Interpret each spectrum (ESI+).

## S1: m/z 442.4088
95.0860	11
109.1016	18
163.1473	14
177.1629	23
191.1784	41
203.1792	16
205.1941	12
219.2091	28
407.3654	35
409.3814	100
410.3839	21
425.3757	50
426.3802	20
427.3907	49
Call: Main product ions: 425.3757 C30H49O+, 407.3654 C30H47+, 219.2091 C16H27+, 191.1784 C14H23+. The ion is C30H52NO+. Class: Prenol lipids. It comes off at 16.7 min.

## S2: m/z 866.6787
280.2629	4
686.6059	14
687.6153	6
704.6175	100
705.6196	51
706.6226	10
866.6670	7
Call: Tentatively the lipid HexCer 44:3;O5 (C50H93NO11, [M+H-H2O]+). It comes off at 16.8 min.

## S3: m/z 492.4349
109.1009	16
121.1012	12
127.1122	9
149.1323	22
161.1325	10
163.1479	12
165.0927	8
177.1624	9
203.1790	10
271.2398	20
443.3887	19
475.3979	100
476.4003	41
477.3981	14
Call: Unassigned. It comes off at 16.7 min.

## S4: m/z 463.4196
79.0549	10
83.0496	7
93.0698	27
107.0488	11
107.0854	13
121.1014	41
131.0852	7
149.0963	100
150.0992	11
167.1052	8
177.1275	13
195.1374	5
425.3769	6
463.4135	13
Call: Assigned ions: 177.1275 C12H17O+, 149.0963 C10H13O+, 107.0854 C8H11+, 93.0698 C7H9+. Best ion formula, uncertain: C30H55O3+. It comes off at 16.7 min.

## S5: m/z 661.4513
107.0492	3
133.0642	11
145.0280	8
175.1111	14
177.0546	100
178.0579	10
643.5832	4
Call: Fragments: 177.0546 C10H9O3+, 175.1111 C12H15O+, 145.0280 C9H5O2+, 133.0642 C9H9O+. Best ion formula, uncertain: C42H61O6+. It comes off at 16.8 min.

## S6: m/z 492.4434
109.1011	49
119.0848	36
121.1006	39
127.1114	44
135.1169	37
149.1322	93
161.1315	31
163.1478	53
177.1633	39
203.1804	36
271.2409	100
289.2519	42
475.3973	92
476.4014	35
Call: Candidate ion formulas, none certain: C31H58NO3+ (score 0.48, explains 88%). It comes off at 16.8 min.

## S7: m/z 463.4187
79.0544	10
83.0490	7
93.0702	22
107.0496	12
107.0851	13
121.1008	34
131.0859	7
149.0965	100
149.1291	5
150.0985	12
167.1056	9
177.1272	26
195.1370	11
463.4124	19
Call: Best ion formula, uncertain: C30H55O3+. It comes off at 16.7 min.

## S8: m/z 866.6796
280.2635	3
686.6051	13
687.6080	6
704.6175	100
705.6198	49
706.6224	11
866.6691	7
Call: Tentatively the lipid HexCer 44:3;O5 (C50H93NO11, [M+H-H2O]+). It comes off at 16.8 min.

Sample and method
Organism or sample type: Euphorbia hyssopifolia
Instrument: Maxis II q-TOF
Preparation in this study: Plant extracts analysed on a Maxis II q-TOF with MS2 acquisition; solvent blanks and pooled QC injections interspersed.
Sample metadata: material: stem
Study: Various plant parts
Repository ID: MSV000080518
